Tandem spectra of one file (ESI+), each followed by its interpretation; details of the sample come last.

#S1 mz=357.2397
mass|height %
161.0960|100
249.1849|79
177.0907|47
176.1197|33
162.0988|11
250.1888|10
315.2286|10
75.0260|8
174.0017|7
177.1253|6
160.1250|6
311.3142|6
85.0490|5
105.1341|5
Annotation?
Ion formula C18H38KO4+; adduct and structure open. Another ion of the same compound would help confirm this. It comes off at 692 s.

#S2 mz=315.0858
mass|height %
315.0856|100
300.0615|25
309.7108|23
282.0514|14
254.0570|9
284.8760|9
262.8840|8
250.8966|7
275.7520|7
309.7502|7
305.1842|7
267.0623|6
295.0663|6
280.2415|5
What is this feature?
Ion formula C17H15O6+; adduct and structure open. It comes off at 693 s.

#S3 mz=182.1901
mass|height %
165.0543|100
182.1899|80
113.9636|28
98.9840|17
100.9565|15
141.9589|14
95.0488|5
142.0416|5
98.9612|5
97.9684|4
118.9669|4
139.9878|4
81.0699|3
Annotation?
Tentative composition C12H24N+. Much of the strong signal is not assigned to this ion. It comes off at 703 s.

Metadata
The study covers: Aspergillaceae sp., Meruliaceae sp.
Instrument: Q Exactive Plus
Sample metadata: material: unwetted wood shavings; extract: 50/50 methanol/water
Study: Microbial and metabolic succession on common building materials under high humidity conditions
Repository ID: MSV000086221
